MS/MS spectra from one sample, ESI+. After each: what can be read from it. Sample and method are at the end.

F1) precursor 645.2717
95.0860;37 [C7H11+] / 151.0004;43 [C5H4NaO4+] / 199.0211;72 [C6H8NaO6+] / 229.0314;75 [C7H10NaO7+] / 231.0473;56 [C7H12NaO7+] / 243.1723;41 [C15H24NaO+] / 245.1870;48 / 261.1823;132 [C15H26NaO2+] / 401.1932;49 [C21H30NaO6+] / 403.2093;62 [C21H32NaO6+] / 419.2039;103 [C21H32NaO7+] / 421.2190;75 [C21H34NaO7+] / 433.2191;104 [C22H34NaO7+] / 435.2351;166 [C22H36NaO7+] / 437.2105;137 / 439.2295;188 [C21H36NaO8+] / 451.2297;201 [C22H36NaO8+] / 453.2465;49 [C22H38NaO8+] / 455.2245;84 [C21H36NaO9+] / 469.2404;129 [C22H38NaO9+] / 627.2600;47 / 645.2714;1000 [C28H46NaO15+ (precursor)]
Result: Likely formula C28H46O15 ([M+Na]+, ion C28H46NaO15+). (p = 0.78). Eluted at 237 s.

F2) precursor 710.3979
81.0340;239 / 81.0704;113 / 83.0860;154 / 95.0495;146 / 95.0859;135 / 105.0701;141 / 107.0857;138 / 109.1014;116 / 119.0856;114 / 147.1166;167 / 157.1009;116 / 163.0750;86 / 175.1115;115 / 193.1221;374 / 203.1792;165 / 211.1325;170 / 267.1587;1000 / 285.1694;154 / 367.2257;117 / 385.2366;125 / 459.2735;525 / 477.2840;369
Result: Fragments with one fitting formula: 157.1009 C12H13+, 147.1166 C11H15+, 119.0856 C9H11+, 109.1014 C8H13+, 107.0857 C8H11+, 105.0701 C8H9+, 95.0859 C7H11+, 95.0495 C6H7O+, 83.0860 C6H11+, 81.0704 C6H9+, 81.0340 C5H5O+. Tentative formulas, best first: C37H57N3NaO9+ (100% of fragment height). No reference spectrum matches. Eluted at 237 s.

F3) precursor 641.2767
81.0704;41 [C6H9+] / 93.0702;23 / 95.0859;39 / 105.0702;34 / 107.0857;43 [C8H11+] / 109.1014;36 / 133.1010;22 / 147.1167;48 [C11H15+] / 167.0312;35 / 195.0650;94 [C10H11O4+] / 203.1791;56 [C15H23+] / 204.1825;54 / 213.0365;21 / 229.0317;254 [C7H10NaO7+] / 231.0472;130 [C7H12NaO7+] / 433.2193;407 [C22H34NaO7+] / 435.2349;1000 [C22H36NaO7+] / 451.2299;125 [C22H36NaO8+] / 465.1199;30 / 641.2774;762 [C29H46NaO14+ (precursor)]
Result: Best ion formula, uncertain: C29H46NaO14+. (p = 0.50). Eluted at 243 s.

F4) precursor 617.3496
85.0292;19 / 121.1018;23 [C9H13+] / 199.0210;47 [C6H8NaO6+] / 203.0531;26 [C6H12NaO6+] / 217.0328;25 [C6H10NaO7+] / 233.0275;78 [C6H10NaO8+] / 235.0423;148 [C6H12NaO8+] / 245.0629;257 [C8H14NaO7+] / 287.0548;22 / 289.0525;390 [C9H14NaO9+] / 347.1529;25 / 351.2867;97 [C20H40NaO3+] / 369.2973;118 [C20H42NaO4+] / 401.1943;30 / 437.2139;483 / 511.2151;160 / 531.3460;40 / 555.3540;44 / 573.2287;21 / 573.3600;306 [C28H54NaO10+] / 599.3411;90 [C29H52NaO11+] / 617.3516;1000 [C29H54NaO12+ (precursor)]
Result: Best ion formula, uncertain: C29H54NaO12+. (p = 0.59). Eluted at 244 s.

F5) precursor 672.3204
81.0704;28 / 83.0497;41 [C5H7O+] / 85.0289;244 [C4H5O2+] / 93.0704;34 / 97.0652;396 [C6H9O+] / 111.0443;65 [C6H7O2+] / 121.1013;111 [C9H13+] / 129.0547;97 [C6H9O3+] / 137.0596;364 [C8H9O2+] / 147.0651;31 / 167.1067;31 / 189.0907;45 [C12H13O2+] / 191.1065;39 / 213.0912;33 / 215.1065;252 [C14H15O2+] / 231.1014;33 / 233.1170;1000 [C14H17O3+] / 285.1480;41 / 293.1556;35 / 311.1645;149 [C20H23O3+] / 329.1743;440 [C20H25O4+] / 347.1848;45
Result: Best ion formula, uncertain: C30H51NNaO14+. Another ion of the same compound would help confirm this. (p = 0.88). Eluted at 245 s.

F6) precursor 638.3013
81.0704;341 [C6H9+] / 91.0545;54 [C7H7+] / 93.0704;177 [C7H9+] / 95.0860;417 [C7H11+] / 105.0702;257 [C8H9+] / 107.0858;403 [C8H11+] / 109.1015;400 [C8H13+] / 119.0857;225 [C9H11+] / 121.1014;186 [C9H13+] / 123.1170;118 [C9H15+] / 133.1011;194 [C10H13+] / 135.1168;184 [C10H15+] / 147.1167;481 [C11H15+] / 149.1323;68 [C11H17+] / 161.1325;152 [C12H17+] / 163.1480;179 [C12H19+] / 175.1481;94 [C13H19+] / 189.0392;222 [C7H9O6+] / 203.1794;1000 [C15H23+] / 319.2621;73 / 337.2727;108 / 441.1473;71
Result: Likely formula C28H44O15 ([M+NH4]+, ion C28H48NO15+). (p = 0.72). Eluted at 247 s.

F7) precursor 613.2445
81.0705;36 [C6H9+] / 95.0859;51 [C7H11+] / 97.0652;28 [C6H9O+] / 105.0703;31 [C8H9+] / 107.0857;36 [C8H11+] / 109.1014;29 [C8H13+] / 147.1168;35 [C11H15+] / 148.1203;27 / 155.0316;39 [C5H8NaO4+] / 199.0213;58 [C6H8NaO6+] / 203.1792;44 [C15H23+] / 204.1828;55 / 233.1170;38 [C14H17O3+] / 234.1208;39 / 243.1719;83 [C15H24NaO+] / 261.1823;124 [C15H26NaO2+] / 375.0526;38 / 419.2039;124 [C21H32NaO7+] / 421.2193;46 [C21H34NaO7+] / 437.2135;89 / 595.2355;107 [C27H40NaO13+] / 613.2459;1000 [C27H42NaO14+ (precursor)]
Result: Likely formula C27H42O14 ([M+Na]+, ion C27H42NaO14+). (p = 0.75). Eluted at 249 s.

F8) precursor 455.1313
197.0207;209 [C10H6NaO3+] / 198.0286;230 [C10H7NaO3+•] / 199.0364;119 [C10H8NaO3+] / 202.0605;36 / 229.0470;1000 [C11H10NaO4+] / 230.0545;43 / 231.0626;221 [C11H12NaO4+] / 235.0425;34 / 247.0574;72 [C11H12NaO5+] / 261.1822;26 / 276.0753;31 / 345.0727;53 / 373.0676;243 / 377.0988;154 / 381.1292;26 / 405.0941;340 / 409.1261;63 [C21H22NaO7+] / 423.1046;251 [C21H20NaO8+] / 437.1201;450 [C22H22NaO8+] / 455.1298;218 [C22H24NaO9+ (precursor)]
Result: Best ion formula, uncertain: C22H24NaO9+. (p = 0.66). Eluted at 252 s.

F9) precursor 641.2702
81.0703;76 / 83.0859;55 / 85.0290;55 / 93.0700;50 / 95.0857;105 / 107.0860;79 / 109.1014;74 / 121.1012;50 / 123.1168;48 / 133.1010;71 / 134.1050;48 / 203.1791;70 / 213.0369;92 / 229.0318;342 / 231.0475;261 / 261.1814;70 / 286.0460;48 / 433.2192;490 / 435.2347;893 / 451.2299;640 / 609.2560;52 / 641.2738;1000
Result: Fragments with one fitting formula: 133.1010 C10H13+, 123.1168 C9H15+, 121.1012 C9H13+, 109.1014 C8H13+, 107.0860 C8H11+, 95.0857 C7H11+, 93.0700 C7H9+, 85.0290 C4H5O2+, 83.0859 C6H11+, 81.0703 C6H9+. No confident formula. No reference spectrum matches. Eluted at 252 s.

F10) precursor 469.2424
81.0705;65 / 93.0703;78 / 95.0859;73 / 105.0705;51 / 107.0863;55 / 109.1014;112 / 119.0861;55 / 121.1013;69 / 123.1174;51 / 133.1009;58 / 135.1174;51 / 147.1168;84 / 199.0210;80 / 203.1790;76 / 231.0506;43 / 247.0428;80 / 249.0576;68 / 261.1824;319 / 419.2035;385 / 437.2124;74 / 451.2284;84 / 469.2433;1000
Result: Best ion formula, uncertain: C24H37O9+. Another ion of the same compound would help confirm this. Eluted at 252 s.

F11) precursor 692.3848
81.0340;505 [C5H5O+] / 81.0704;129 [C6H9+] / 83.0860;325 [C6H11+] / 85.0289;123 [C4H5O2+] / 91.0547;149 [C7H7+] / 95.0496;262 [C6H7O+] / 105.0702;127 [C8H9+] / 111.0807;115 [C7H11O+] / 119.0857;138 [C9H11+] / 121.1012;104 [C9H13+] / 133.1011;135 [C10H13+] / 147.1167;216 [C11H15+] / 157.1011;231 [C12H13+] / 175.1116;288 [C12H15O+] / 193.1222;979 [C12H17O2+] / 211.1326;1000 [C12H19O3+] / 267.1587;910 [C15H23O4+] / 285.1693;758 [C15H25O5+] / 385.2369;103 / 459.2736;407 / 477.2842;325 / 495.2946;515 [C27H43O8+]
Result: Probably MGDG 24:4;O4, C33H54O14, as [M+NH4]+. (p = 0.73). Eluted at 252 s.

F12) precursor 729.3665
81.0705;12 [C6H9+] / 83.0861;10 [C6H11+] / 85.0289;18 [C4H5O2+] / 91.0395;10 [C3H7O3+] / 91.0548;9 [C7H7+] / 93.0704;9 [C7H9+] / 95.0498;10 [C6H7O+] / 97.0288;14 [C5H5O2+] / 105.0704;9 [C8H9+] / 119.0859;10 [C9H11+] / 121.1017;9 [C9H13+] / 147.1171;13 [C11H15+] / 149.0964;10 [C10H13O+] / 157.1013;10 [C12H13+] / 193.1224;20 [C12H17O2+] / 243.0845;13 [C9H16NaO6+] / 283.1510;37 / 339.1778;9 [C16H28NaO6+] / 469.2037;135 [C21H34NaO10+] / 501.2302;140 [C22H38NaO11+] / 639.2993;11 [C30H48NaO13+] / 729.3661;1000 [C34H58NaO15+ (precursor)]
Result: Best ion formula, uncertain: C34H58NaO15+. (p = 0.77). Eluted at 252 s.

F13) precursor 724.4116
81.0340;248 [C5H5O+] / 81.0703;76 [C6H9+] / 83.0861;148 [C6H11+] / 91.0546;68 [C7H7+] / 95.0495;96 [C6H7O+] / 105.0698;66 [C8H9+] / 119.0858;76 [C9H11+] / 121.1017;70 [C9H13+] / 147.1169;91 [C11H15+] / 157.1014;74 [C12H13+] / 175.1116;103 [C12H15O+] / 193.1220;332 [C12H17O2+] / 211.1325;157 [C12H19O3+] / 267.1587;1000 [C15H23O4+] / 285.1689;147 / 291.1946;78 / 365.2321;81 [C21H33O5+] / 367.2257;108 / 385.2371;124 [C24H33O4+] / 433.2590;130 / 459.2734;585 / 477.2840;320
Result: Best ion formula, uncertain: C34H62NO15+. Another ion of the same compound would help confirm this. (p = 0.76). Eluted at 253 s.

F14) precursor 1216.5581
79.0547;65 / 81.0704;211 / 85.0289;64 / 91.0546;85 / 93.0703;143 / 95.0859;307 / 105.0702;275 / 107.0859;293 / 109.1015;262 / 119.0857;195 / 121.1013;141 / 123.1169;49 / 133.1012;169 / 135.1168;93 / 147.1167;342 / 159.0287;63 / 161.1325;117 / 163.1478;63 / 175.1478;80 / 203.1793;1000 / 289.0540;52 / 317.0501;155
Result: Fragments with one fitting formula: 161.1325 C12H17+, 147.1167 C11H15+, 135.1168 C10H15+, 133.1012 C10H13+, 121.1013 C9H13+, 119.0857 C9H11+, 109.1015 C8H13+, 107.0859 C8H11+, 105.0702 C8H9+, 95.0859 C7H11+, 93.0703 C7H9+, 91.0546 C7H7+, 85.0289 C4H5O2+, 81.0704 C6H9+, 79.0547 C6H7+. No confident formula. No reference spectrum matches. Eluted at 254 s.

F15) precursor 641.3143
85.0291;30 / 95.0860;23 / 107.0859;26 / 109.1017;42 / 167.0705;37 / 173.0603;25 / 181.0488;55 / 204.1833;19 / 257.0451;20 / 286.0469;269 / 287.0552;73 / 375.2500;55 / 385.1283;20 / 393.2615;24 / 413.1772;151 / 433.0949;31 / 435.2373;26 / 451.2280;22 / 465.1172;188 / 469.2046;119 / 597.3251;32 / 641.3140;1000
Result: Losses from the precursor: CO2 to 597.3251. Fragments with one fitting formula: 109.1017 C8H13+, 107.0859 C8H11+, 95.0860 C7H11+, 85.0291 C4H5O2+. No confident formula. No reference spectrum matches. Eluted at 258 s.

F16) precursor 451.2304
95.0858;17 [C7H11+] / 107.0858;15 [C8H11+] / 119.0858;17 [C9H11+] / 133.1010;19 [C10H13+] / 145.1017;14 [C11H13+] / 147.1170;13 [C11H15+] / 159.1170;13 [C12H15+] / 161.1325;14 [C12H17+] / 173.1326;14 [C13H17+] / 175.1479;12 [C13H19+] / 187.1484;24 [C14H19+] / 189.1636;13 [C14H21+] / 199.1483;16 [C15H19+] / 229.0317;128 [C7H10NaO7+] / 231.0473;155 [C7H12NaO7+] / 237.1634;18 [C18H21+] / 243.1723;15 [C15H24NaO+] / 245.1870;23 [C15H26NaO+] / 261.1825;83 [C15H26NaO2+] / 405.3143;26 / 433.3104;15 / 451.2300;1000 [C22H36NaO8+ (precursor)]
Result: Likely formula C22H36O8 ([M+Na]+, ion C22H36NaO8+). (p = 0.84). Eluted at 263 s.

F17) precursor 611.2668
81.0705;51 [C6H9+] / 93.0705;36 [C7H9+] / 95.0860;53 [C7H11+] / 105.0703;32 [C8H9+] / 107.0859;47 [C8H11+] / 109.1017;34 [C8H13+] / 119.0859;22 [C9H11+] / 133.1011;19 [C10H13+] / 147.1169;27 [C11H15+] / 169.0106;148 [C5H6NaO5+] / 201.0367;121 [C6H10NaO6+] / 203.0526;169 [C6H12NaO6+] / 203.1805;33 [C15H23+] / 287.1978;46 [C17H28NaO2+] / 303.1950;20 [C19H27O3+] / 405.2255;46 [C21H34NaO6+] / 407.2409;59 [C21H36NaO6+] / 417.1584;19 / 431.2043;35 [C22H32NaO7+] / 433.2193;164 [C22H34NaO7+] / 465.2454;212 [C23H38NaO8+] / 611.2670;1000 [C28H44NaO13+ (precursor)]
Result: Likely formula C28H44O13 ([M+Na]+, ion C28H44NaO13+). (p = 0.83). Eluted at 264 s.

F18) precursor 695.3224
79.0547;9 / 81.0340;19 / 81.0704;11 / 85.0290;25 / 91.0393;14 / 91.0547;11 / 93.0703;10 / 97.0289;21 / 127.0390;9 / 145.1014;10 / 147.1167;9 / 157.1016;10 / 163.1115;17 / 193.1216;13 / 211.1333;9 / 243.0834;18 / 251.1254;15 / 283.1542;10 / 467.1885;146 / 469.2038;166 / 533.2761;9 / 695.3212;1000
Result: Fragments with one fitting formula: 157.1016 C12H13+, 147.1167 C11H15+, 145.1014 C11H13+, 127.0390 C6H7O3+, 97.0289 C5H5O2+, 93.0703 C7H9+, 91.0547 C7H7+, 91.0393 C3H7O3+, 85.0290 C4H5O2+, 81.0704 C6H9+, 81.0340 C5H5O+, 79.0547 C6H7+. No confident formula. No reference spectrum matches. Eluted at 265 s.

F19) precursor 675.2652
469.1480;15 / 483.1650;14 [C26H27O9+] / 485.1794;7 / 495.1670;12 / 496.1758;12 [C30H26NO6+] / 497.1817;157 / 498.1933;11 [C30H28NO6+] / 511.1969;27 / 512.2054;8 / 528.1635;11 [C25H26N3O10+] / 542.1793;11 [C26H28N3O10+] / 555.1849;27 [C27H29N3O10+•] / 556.1948;23 [C27H30N3O10+] / 557.2014;28 [C27H31N3O10+•] / 571.2171;7 / 616.2156;23 [C32H32N4O9+•] / 643.2394;95 [C34H35N4O9+] / 644.2471;136 [C34H36N4O9+•] / 645.2523;16 / 657.2549;114 [C35H37N4O9+] / 660.2413;38 / 675.2655;1000 [C35H39N4O10+ (precursor)]
Result: Best ion formula, uncertain: C35H39N4O10+. Likely class: Tetrapyrroles and derivatives. This scan alone may not settle the call. (p = 0.72). Eluted at 266 s.

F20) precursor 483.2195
81.0703;12 / 95.0859;11 / 107.0861;11 / 151.0001;18 [C5H4NaO4+] / 155.0313;20 [C5H8NaO4+] / 197.0049;11 / 199.0212;93 [C6H8NaO6+] / 215.0159;46 [C6H8NaO7+] / 217.0315;65 [C6H10NaO7+] / 233.0265;290 [C6H10NaO8+] / 235.0422;367 [C6H12NaO8+] / 243.1723;29 [C15H24NaO+] / 271.1658;33 / 273.1826;34 [C16H26NaO2+] / 289.1771;119 [C16H26NaO3+] / 401.1941;24 / 419.2035;14 / 437.2141;189 [C21H34NaO8+] / 439.2304;13 / 447.1991;40 / 465.2097;14 / 483.2194;1000 [C22H36NaO10+ (precursor)]
Result: Likely formula C22H36O10 ([M+Na]+, ion C22H36NaO10+). (p = 0.89). Eluted at 267 s.

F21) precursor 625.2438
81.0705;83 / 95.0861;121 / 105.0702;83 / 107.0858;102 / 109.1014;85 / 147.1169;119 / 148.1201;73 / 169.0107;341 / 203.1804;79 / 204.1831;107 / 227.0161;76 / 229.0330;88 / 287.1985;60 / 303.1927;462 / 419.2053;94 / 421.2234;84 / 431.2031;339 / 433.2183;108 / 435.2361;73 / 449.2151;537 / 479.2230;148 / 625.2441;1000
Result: Fragments with one fitting formula: 147.1169 C11H15+, 109.1014 C8H13+, 107.0858 C8H11+, 105.0702 C8H9+, 95.0861 C7H11+, 81.0705 C6H9+. No confident formula. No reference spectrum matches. Eluted at 271 s.

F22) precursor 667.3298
79.0548;10 [C6H7+] / 81.0340;17 [C5H5O+] / 81.0705;11 [C6H9+] / 83.0860;12 [C6H11+] / 85.0289;23 [C4H5O2+] / 91.0395;11 [C3H7O3+] / 93.0704;15 [C7H9+] / 97.0288;20 [C5H5O2+] / 101.0238;8 [C4H5O3+] / 105.0702;9 [C8H9+] / 107.0860;10 [C8H11+] / 127.0391;9 [C6H7O3+] / 133.1014;8 [C10H13+] / 135.1169;22 [C10H15+] / 147.1168;10 [C11H15+] / 193.1232;12 [C12H17O2+] / 211.1329;9 [C12H19O3+] / 221.1149;12 [C11H18NaO3+] / 243.0846;12 [C9H16NaO6+] / 439.1938;114 [C20H32NaO9+] / 469.2038;184 [C21H34NaO10+] / 667.3292;1000 [C32H52NaO13+ (precursor)]
Result: Likely formula C32H52O13 ([M+Na]+, ion C32H52NaO13+). (p = 0.79). Eluted at 271 s.

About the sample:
Organism or sample type: Stachytarpheta cayennensis
Mass spectrometer: Q Exactive
Latitude and longitude as deposited: 21.63 N, 158.04 W
Extract: methanol-water (4:1)
Material: plant
Method: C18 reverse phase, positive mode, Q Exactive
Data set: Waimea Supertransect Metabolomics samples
